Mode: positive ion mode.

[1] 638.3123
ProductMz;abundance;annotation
56.050;9;C3H6N+
60.045;8;C2H6NO+
70.065;61;C4H8N+
72.081;16;C4H10N+
84.045;16;C4H6NO+
84.081;18;C5H10N+
86.097;36;C5H12N+
87.055;7;C3H7N2O+
104.053;7;
110.071;28;C5H8N3+
129.102;16;
171.077;25;C7H11N2O3+
173.129;100;C8H17N2O2+
174.132;19;
191.067;8;
201.123;43;C9H17N2O3+
203.103;7;C8H15N2O4+
219.081;25;
247.075;17;
316.151;53;
317.154;20;
638.313;26;C26H45N7NaO10+ (precursor)
ID: Tentative composition C26H45N7NaO10+. This ion alone may not settle the call. (p = 0.83). Observed at 123 s.

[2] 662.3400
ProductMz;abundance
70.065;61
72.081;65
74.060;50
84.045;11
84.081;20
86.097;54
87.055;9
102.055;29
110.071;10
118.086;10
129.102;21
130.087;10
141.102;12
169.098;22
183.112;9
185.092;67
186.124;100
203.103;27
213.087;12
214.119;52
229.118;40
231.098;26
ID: Candidate ion formulas, none certain: C32H48N5O10+ 0.12. By mass alone: 169.098 C8H13N2O2+, 141.102 C7H13N2O+, 130.087 C6H12NO2+, 118.086 C5H12NO2+, 110.071 C5H8N3+, 102.055 C4H8NO2+, 87.055 C3H7N2O+, 86.097 C5H12N+, 84.081 C5H10N+, 84.045 C4H6NO+, 74.060 C3H8NO+, 72.081 C4H10N+, 70.065 C4H8N+. Possible markers: 86.097 (leucine or isoleucine immonium), 84.081 (lysine or pipecolate immonium), 70.065 (proline immonium). Observed at 124 s.

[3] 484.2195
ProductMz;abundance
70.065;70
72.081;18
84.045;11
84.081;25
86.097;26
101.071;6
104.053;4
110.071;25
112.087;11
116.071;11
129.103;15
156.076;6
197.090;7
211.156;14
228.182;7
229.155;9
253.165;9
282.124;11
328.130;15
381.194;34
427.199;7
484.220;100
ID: Candidate ion formulas, none certain: C24H30N5O6+ 0.21. By mass alone: 156.076 C6H10N3O2+, 116.071 C5H10NO2+, 112.087 C5H10N3+, 110.071 C5H8N3+, 101.071 C4H9N2O+, 86.097 C5H12N+, 84.081 C5H10N+, 84.045 C4H6NO+, 72.081 C4H10N+, 70.065 C4H8N+. Possible markers: 110.071 (histidine immonium), 86.097 (leucine or isoleucine immonium), 84.081 (lysine or pipecolate immonium). Observed at 122 s.

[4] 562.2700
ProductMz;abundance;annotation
70.066;84;C4H8N+
72.081;100;C4H10N+
74.060;15;C3H8NO+
84.045;24;C4H6NO+
84.081;21;C5H10N+
86.097;96;C5H12N+
87.056;15;C3H7N2O+
101.071;15;C4H9N2O+
102.055;16;C4H8NO2+
110.071;18;C5H8N3+
129.102;53;
159.113;24;C7H15N2O2+
173.129;46;C8H17N2O2+
187.109;23;C8H15N2O3+
187.144;35;C9H19N2O2+
201.123;28;C9H17N2O3+
215.140;29;C10H19N2O3+
217.083;20;C8H13N2O5+
229.119;13;C10H17N2O4+
230.114;17;C9H16N3O4+
231.098;13;C9H15N2O5+
245.076;20;C7H11N5O5+•
ID: Tentative composition C23H40N5O11+. This ion alone may not settle the call. (p = 0.85). Observed at 125 s.

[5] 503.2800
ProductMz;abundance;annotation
70.066;49;C4H8N+
72.081;43;C4H10N+
84.045;14;C4H6NO+
84.081;24;C5H10N+
86.097;100;C5H12N+
87.055;10;C3H7N2O+
102.055;9;C4H8NO2+
110.072;9;C5H8N3+
120.081;7;C8H10N+
127.087;7;C6H11N2O+
129.102;34;
130.050;9;C5H8NO3+
143.118;9;C7H15N2O+
147.077;11;C5H11N2O3+
173.128;9;C8H17N2O2+
197.128;8;C10H17N2O2+
199.181;11;C11H23N2O+
201.124;11;C9H17N2O3+
215.139;9;C10H19N2O3+
227.176;8;C12H23N2O2+
243.133;8;
259.092;13;C10H15N2O6+
ID: Tentative composition C21H39N6O8+. This scan alone may not settle the call. (p = 0.64). Observed at 125 s.
Candidates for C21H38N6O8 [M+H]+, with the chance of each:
  CC(NC(=O)C(N)CCC(N)=O)C(=O)NC(C(=O)NC(CO)C(=O)NC(C(=O)O)C(C)C)C(C)C (in silico) (0.12)
  none of these (0.88)

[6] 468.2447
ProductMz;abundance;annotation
60.045;10;C2H6NO+
70.065;73;C4H8N+
72.081;78;C4H10N+
74.060;13;C3H8NO+
84.045;17;C4H6NO+
84.081;29;C5H10N+
86.097;71;C5H12N+
104.053;5;
110.071;60;C5H8N3+
116.070;9;C5H10NO2+
120.081;39;C8H10N+
129.102;31;
136.076;26;C8H10NO+
187.108;14;C8H15N2O3+
209.140;14;
237.134;9;
251.151;8;C12H19N4O2+
256.090;31;C8H15N3NaO5+
263.103;14;
284.162;9;
355.160;64;C13H24N4NaO6+
468.243;100;C19H35N5NaO7+ (precursor)
ID: Tentative composition C19H35N5NaO7+. This ion alone may not settle the call. (p = 0.70). Observed at 124 s.

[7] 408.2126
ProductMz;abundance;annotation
69.070;3;
70.065;4;C4H8N+
72.081;5;C4H10N+
84.045;2;
84.081;3;
86.097;94;C5H12N+
87.100;3;
102.055;2;
110.071;3;
120.081;100;C8H10N+
121.084;4;
129.102;3;
130.050;5;C5H8NO3+
147.076;4;
148.061;12;C5H10NO4+
233.165;42;C14H21N2O+
234.168;3;
261.160;11;C15H21N2O2+
295.129;16;C14H19N2O5+
310.174;2;
ID: Likely formula C20H29N3O6 ([M+H]+, ion C20H30N3O6+). Likely class: Polypeptides. (p = 1.00). Observed at 124 s.
Candidates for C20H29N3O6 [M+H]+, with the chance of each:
  Leu-Phe-Glu, CC(C)CC(N)C(=O)NC(Cc1ccccc1)C(=O)NC(CCC(=O)O)C(=O)O (0.28)
  Ile-Phe-Glu, CCC(C)C(N)C(=O)NC(Cc1ccccc1)C(=O)NC(CCC(=O)O)C(=O)O (0.17)
  none of these (0.55)

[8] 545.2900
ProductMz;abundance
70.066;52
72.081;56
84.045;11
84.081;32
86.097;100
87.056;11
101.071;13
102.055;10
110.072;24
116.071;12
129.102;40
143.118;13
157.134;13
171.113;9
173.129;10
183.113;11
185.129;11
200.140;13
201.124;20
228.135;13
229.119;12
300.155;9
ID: By mass alone: 173.129 C8H17N2O2+, 171.113 C8H15N2O2+, 157.134 C8H17N2O+, 143.118 C7H15N2O+, 116.071 C5H10NO2+, 110.072 C5H8N3+, 102.055 C4H8NO2+, 101.071 C4H9N2O+, 87.056 C3H7N2O+, 86.097 C5H12N+, 84.081 C5H10N+, 84.045 C4H6NO+, 72.081 C4H10N+, 70.066 C4H8N+. Possible markers: 110.072 (histidine immonium), 86.097 (leucine or isoleucine immonium), 84.081 (lysine or pipecolate immonium). Observed at 125 s.

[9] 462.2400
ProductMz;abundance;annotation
56.050;19;C3H6N+
70.066;39;C4H8N+
72.081;54;C4H10N+
74.060;8;C3H8NO+
84.045;14;C4H6NO+
84.081;19;C5H10N+
86.097;100;C5H12N+
87.100;10;
102.055;10;C4H8NO2+
104.053;88;C4H10NS+
110.071;15;C5H8N3+
129.102;46;
157.097;17;C7H13N2O2+
175.107;10;C7H15N2O3+
199.180;11;C11H23N2O+
201.124;8;C9H17N2O3+
203.121;27;C9H19N2OS+
215.139;16;C10H19N2O3+
231.117;11;
243.112;9;
243.137;18;C14H17N3O+•
288.137;19;C12H22N3O3S+
ID: Tentative composition C19H36N5O6S+. (p = 0.53). Observed at 123 s.

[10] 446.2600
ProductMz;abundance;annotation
70.066;19;C4H8N+
72.081;56;C4H10N+
74.060;13;C3H8NO+
84.045;7;C4H6NO+
84.081;15;C5H10N+
86.097;100;C5H12N+
110.072;13;C5H8N3+
129.102;15;
132.102;9;C6H14NO2+
141.103;11;C7H13N2O+
143.118;11;C7H15N2O+
147.077;6;C5H11N2O3+
171.113;9;C8H15N2O2+
173.128;10;C8H17N2O2+
183.113;7;C9H15N2O2+
188.103;6;C7H14N3O3+
198.088;9;C8H12N3O3+
201.124;11;C9H17N2O3+
216.098;23;C8H14N3O4+
228.134;10;C10H18N3O3+
229.118;6;C10H17N2O4+
231.171;6;C11H23N2O3+
ID: Tentative composition C19H36N5O7+. (p = 0.84). Observed at 122 s.

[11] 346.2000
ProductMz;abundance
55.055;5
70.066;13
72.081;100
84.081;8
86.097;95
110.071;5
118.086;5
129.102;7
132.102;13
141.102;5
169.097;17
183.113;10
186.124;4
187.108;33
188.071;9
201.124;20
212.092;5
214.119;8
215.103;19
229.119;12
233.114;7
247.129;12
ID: By mass alone: 169.097 C8H13N2O2+, 141.102 C7H13N2O+, 132.102 C6H14NO2+, 86.097 C5H12N+, 84.081 C5H10N+, 72.081 C4H10N+, 70.066 C4H8N+. Possible markers: 86.097 (leucine or isoleucine immonium). Observed at 123 s.

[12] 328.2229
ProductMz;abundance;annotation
70.065;100;C4H8N+
71.069;3;
72.081;37;C4H10N+
84.045;4;C4H6NO+
84.081;13;C5H10N+
86.097;48;C5H12N+
110.071;20;C5H8N3+
116.071;12;C5H10NO2+
120.081;6;C8H10N+
129.102;10;
156.077;16;C6H10N3O2+
169.134;5;C9H17N2O+
183.149;31;C10H19N2O+
185.165;5;C10H21N2O+
197.104;3;
197.128;5;C10H17N2O2+
211.144;12;C11H19N2O2+
214.130;4;
215.139;32;C10H19N2O3+
229.155;28;C11H21N2O3+ loss of C5H9NO
299.218;6;
328.222;8;C16H30N3O4+ (precursor)
ID: Tentatively CCC(C)C(NC(=O)C1CCCN1C(=O)C(N)C(C)C)C(=O)O or a related isomer (C16H29N3O4, [M+H]+). (p = 0.52). Observed at 123 s.
Candidates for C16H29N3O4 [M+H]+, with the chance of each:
  Ile-Pro-Val, CCC(C)C(N)C(=O)N1CCCC1C(=O)NC(C(=O)O)C(C)C (0.28)
  Leu-Pro-Val, CC(C)CC(N)C(=O)N1CCCC1C(=O)NC(C(=O)O)C(C)C (0.10)
  CCC(C)C(NC(=O)C1CCCN1C(=O)C(N)C(C)C)C(=O)O (0.03)
  none of these (0.59)

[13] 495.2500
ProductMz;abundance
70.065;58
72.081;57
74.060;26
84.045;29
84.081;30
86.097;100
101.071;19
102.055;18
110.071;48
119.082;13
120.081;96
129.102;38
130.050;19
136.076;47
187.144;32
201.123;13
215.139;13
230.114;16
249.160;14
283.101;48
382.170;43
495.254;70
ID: By mass alone: 136.076 C8H10NO+, 130.050 C5H8NO3+, 120.081 C8H10N+, 119.082 C4H11N2O2+, 110.071 C5H8N3+, 102.055 C4H8NO2+, 101.071 C4H9N2O+, 86.097 C5H12N+, 84.081 C5H10N+, 84.045 C4H6NO+, 74.060 C3H8NO+, 72.081 C4H10N+, 70.065 C4H8N+. Possible markers: 136.076 (tyrosine immonium), 120.081 (phenylalanine immonium), 110.071 (histidine immonium). Observed at 122 s.

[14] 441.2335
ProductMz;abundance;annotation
70.065;80;C4H8N+
72.081;28;C4H10N+
84.045;9;C4H6NO+
84.081;31;C5H10N+
86.097;45;C5H12N+
110.071;36;C5H8N3+
116.071;15;C5H10NO2+
120.081;7;C8H10N+
129.102;20;
136.076;7;C8H10NO+
197.104;8;C8H13N4O2+
211.070;7;C7H12N2NaO4+
229.080;36;C7H14N2NaO5+
229.155;9;C11H21N2O3+
284.123;8;C10H19N3NaO5+
298.138;8;C11H21N3NaO5+
299.220;9;
310.138;7;C12H21N3NaO5+
328.148;75;C12H23N3NaO6+
412.304;19;
413.308;10;
441.233;100;C18H34N4NaO7+ (precursor)
ID: Tentative composition C18H34N4NaO7+. (p = 0.51). Observed at 123 s.

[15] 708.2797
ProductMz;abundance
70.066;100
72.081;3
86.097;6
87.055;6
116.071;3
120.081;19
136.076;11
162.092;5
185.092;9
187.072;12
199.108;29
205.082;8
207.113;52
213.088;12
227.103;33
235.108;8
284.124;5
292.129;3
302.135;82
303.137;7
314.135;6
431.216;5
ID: Candidate ion formulas, none certain: C27H47N3NaO17+ 0.20. By mass alone: 136.076 C8H10NO+, 120.081 C8H10N+, 87.055 C3H7N2O+, 86.097 C5H12N+, 70.066 C4H8N+. Possible markers: 120.081 (phenylalanine immonium), 70.066 (proline immonium). Observed at 126 s.

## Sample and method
Sample origin: Mus musculus
Mass spectrometer: Q Exactive
Study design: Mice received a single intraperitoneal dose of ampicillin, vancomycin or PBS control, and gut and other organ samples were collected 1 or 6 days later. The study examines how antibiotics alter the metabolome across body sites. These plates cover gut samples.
Material: jejunum
Method: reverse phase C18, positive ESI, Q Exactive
Extract: methanol-water (1:1)
Dataset: ABX 3D Mouse Plates 1-16
Keywords: 3DMouse
